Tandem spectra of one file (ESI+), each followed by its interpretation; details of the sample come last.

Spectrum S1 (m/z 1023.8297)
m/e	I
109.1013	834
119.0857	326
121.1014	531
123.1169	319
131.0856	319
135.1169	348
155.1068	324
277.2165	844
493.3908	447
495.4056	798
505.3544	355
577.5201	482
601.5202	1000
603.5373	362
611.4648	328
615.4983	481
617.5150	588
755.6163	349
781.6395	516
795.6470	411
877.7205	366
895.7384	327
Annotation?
Fragments with one fitting formula: 155.1068 C9H15O2+, 131.0856 C10H11+, 123.1169 C9H15+, 119.0857 C9H11+, 109.1013 C8H13+. Retention time: 8.2 min. Collision energy 35.

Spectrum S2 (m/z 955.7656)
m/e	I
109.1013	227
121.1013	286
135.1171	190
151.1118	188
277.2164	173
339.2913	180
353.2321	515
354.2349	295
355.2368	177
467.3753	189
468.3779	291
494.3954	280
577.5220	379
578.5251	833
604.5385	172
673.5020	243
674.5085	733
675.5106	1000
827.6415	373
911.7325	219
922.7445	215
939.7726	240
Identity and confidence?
Fragments with one fitting formula: 151.1118 C10H15O+, 109.1013 C8H13+. Retention time: 9.3 min. Collision energy 35.

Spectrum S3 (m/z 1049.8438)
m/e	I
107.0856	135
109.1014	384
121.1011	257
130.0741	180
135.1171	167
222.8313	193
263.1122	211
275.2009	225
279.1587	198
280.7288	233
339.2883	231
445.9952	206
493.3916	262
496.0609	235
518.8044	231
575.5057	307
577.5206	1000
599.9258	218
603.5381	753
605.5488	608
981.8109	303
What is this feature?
Fragments with one fitting formula: 109.1014 C8H13+, 107.0856 C8H11+. Retention time: 9.6 min. Collision energy 35.

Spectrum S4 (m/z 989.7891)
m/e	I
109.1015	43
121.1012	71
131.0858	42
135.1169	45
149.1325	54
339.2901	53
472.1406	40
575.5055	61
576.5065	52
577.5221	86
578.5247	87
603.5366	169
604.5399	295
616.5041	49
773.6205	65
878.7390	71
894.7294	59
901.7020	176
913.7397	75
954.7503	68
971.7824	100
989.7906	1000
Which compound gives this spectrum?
Mass differences fit H2O + NH3 to 954.7503. Fragments with one fitting formula: 149.1325 C11H17+, 131.0858 C10H11+, 109.1015 C8H13+. Retention time: 9.9 min. Collision energy 35.

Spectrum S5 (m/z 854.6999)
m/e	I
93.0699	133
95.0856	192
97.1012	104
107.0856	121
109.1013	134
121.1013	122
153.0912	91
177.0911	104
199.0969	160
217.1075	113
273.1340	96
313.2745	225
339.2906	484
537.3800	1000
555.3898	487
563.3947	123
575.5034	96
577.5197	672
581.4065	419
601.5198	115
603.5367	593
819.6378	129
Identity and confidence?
Fragments with one fitting formula: 109.1013 C8H13+, 107.0856 C8H11+, 97.1012 C7H13+, 95.0856 C7H11+, 93.0699 C7H9+. Retention time: 8.1 min. Collision energy 35.

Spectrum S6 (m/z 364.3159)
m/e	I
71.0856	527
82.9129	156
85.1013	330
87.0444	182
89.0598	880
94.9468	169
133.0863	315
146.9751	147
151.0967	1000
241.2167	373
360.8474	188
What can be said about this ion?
Fragments with one fitting formula: 151.0967 C6H15O4+, 133.0863 C6H13O3+, 89.0598 C4H9O2+, 85.1013 C6H13+, 71.0856 C5H11+. Commonly read as 133.0863 (polyethylene glycol unit), 89.0598 (polyethylene glycol unit), though other structures fit. Retention time: 8.3 min. Collision energy 35.

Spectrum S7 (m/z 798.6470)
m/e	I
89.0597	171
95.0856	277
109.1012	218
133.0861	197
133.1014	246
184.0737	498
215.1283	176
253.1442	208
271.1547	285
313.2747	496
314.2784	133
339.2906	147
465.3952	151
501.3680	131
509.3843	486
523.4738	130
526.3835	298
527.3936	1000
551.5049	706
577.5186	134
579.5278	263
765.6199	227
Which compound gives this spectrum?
Fragments with one fitting formula: 133.1014 C10H13+, 133.0861 C6H13O3+, 109.1012 C8H13+, 95.0856 C7H11+, 89.0597 C4H9O2+. Commonly read as 133.0861 (polyethylene glycol unit), 89.0597 (polyethylene glycol unit), though other structures fit. Retention time: 8.5 min. Collision energy 35.

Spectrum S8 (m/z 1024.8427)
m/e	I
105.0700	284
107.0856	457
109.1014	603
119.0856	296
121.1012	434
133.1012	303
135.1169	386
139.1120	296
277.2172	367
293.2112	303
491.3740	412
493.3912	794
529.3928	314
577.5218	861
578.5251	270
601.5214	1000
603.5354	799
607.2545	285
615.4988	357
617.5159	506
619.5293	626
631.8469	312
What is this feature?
Fragments with one fitting formula: 139.1120 C9H15O+, 133.1012 C10H13+, 119.0856 C9H11+, 109.1014 C8H13+, 107.0856 C8H11+. Retention time: 8.4 min. Collision energy 35.

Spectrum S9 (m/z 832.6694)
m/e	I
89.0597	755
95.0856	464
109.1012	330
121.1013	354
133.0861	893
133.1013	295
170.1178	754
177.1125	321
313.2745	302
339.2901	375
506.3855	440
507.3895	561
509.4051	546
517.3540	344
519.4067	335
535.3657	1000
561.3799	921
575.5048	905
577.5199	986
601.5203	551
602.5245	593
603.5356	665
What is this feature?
Fragments with one fitting formula: 170.1178 C9H16NO2+, 133.0861 C6H13O3+, 109.1012 C8H13+, 95.0856 C7H11+, 89.0597 C4H9O2+. Commonly read as 133.0861 (polyethylene glycol unit), 89.0597 (polyethylene glycol unit), though other structures fit. Retention time: 8.2 min. Collision energy 35.

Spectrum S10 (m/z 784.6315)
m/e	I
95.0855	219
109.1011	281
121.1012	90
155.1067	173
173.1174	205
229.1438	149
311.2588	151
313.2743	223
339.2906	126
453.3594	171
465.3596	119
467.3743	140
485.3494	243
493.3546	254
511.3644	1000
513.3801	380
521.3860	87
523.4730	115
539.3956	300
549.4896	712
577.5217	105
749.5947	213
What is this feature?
Mass differences fit H2O + NH3 to 749.5947. Fragments with one fitting formula: 173.1174 C9H17O3+, 155.1067 C9H15O2+, 109.1011 C8H13+, 95.0855 C7H11+. Retention time: 7.9 min. Collision energy 35.

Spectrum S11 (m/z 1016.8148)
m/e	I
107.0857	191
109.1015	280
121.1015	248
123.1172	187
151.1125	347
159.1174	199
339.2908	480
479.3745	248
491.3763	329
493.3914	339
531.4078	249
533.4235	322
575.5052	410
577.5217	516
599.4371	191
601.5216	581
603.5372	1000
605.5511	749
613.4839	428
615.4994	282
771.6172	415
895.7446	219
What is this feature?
Fragments with one fitting formula: 159.1174 C12H15+, 151.1125 C10H15O+, 123.1172 C9H15+, 109.1015 C8H13+, 107.0857 C8H11+. Retention time: 9.8 min. Collision energy 35.

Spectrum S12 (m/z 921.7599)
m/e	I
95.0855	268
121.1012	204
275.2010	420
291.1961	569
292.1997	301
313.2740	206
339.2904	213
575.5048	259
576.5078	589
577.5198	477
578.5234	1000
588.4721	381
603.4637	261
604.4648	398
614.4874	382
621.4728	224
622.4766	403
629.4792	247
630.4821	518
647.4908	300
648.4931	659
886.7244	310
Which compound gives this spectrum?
Ion formula probably C55H102NO9+. The selected precursor is its M+1 isotope peak. Estimated probability 0.85. Retention time: 9.4 min. Collision energy 35.

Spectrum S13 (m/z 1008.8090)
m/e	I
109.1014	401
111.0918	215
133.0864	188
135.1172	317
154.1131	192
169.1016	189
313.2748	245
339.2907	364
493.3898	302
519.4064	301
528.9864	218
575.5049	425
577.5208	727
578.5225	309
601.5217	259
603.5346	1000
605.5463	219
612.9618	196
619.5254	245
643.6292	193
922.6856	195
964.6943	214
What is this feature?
Fragments with one fitting formula: 169.1016 C13H13+, 133.0864 C6H13O3+, 111.0918 C6H11N2+, 109.1014 C8H13+. Commonly read as 133.0864 (polyethylene glycol unit), though other structures fit. Retention time: 9.1 min. Collision energy 35.

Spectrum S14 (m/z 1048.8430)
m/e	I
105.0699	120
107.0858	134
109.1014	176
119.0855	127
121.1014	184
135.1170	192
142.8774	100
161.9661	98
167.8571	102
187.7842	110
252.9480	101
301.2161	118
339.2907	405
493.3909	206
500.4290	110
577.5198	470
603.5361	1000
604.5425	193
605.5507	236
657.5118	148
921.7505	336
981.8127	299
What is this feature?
Fragments with one fitting formula: 119.0855 C9H11+, 109.1014 C8H13+, 107.0858 C8H11+, 105.0699 C8H9+. Retention time: 9.6 min. Collision energy 35.

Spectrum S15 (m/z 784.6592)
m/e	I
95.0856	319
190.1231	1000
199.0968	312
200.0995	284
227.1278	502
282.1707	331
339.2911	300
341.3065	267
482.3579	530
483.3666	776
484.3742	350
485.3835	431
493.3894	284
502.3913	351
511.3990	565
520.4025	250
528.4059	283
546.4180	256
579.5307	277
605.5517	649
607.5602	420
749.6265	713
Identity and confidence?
Fragments with one fitting formula: 95.0856 C7H11+. Retention time: 9.6 min. Collision energy 35.

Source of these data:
Source: Homo sapiens
MS platform: Obitrap ID-X Tribrid
Sample metadata: method: reversed-phase C18, positive ESI, lipidomics; clinical group: deceased body donor; material: tibial bone; time: 2-10 days (fresh, pre-placement); decomposition stage: Fresh
Project: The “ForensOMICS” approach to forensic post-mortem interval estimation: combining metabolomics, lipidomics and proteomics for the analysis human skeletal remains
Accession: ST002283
